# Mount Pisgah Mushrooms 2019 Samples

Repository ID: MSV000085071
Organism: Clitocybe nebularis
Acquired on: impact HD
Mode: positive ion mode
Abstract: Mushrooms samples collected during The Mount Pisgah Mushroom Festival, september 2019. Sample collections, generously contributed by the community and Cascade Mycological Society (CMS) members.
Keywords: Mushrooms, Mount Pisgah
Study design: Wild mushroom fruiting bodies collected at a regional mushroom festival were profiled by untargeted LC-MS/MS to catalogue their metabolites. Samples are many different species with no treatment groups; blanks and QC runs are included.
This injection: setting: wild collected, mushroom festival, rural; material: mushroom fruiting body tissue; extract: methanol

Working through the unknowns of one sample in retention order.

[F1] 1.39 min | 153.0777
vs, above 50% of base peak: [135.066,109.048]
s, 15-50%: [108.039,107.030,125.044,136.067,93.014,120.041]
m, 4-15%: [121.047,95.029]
The ion is C6H9N4O+. Some main peaks are unassigned, so the spectrum may be mixed.

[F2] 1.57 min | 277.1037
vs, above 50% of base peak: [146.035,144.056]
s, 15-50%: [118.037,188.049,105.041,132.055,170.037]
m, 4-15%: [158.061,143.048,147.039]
Reads as calcium adduct ion (CaC13H21N2S+). Confidence 0.50.

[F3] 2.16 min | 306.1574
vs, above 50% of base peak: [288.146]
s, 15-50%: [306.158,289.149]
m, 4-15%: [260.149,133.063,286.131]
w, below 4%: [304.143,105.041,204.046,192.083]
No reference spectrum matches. Formula candidates: C12H25N3O4P+ 0.10; C17H21N3NaO+ 0.08. Precursor loses H2O to 288.146.
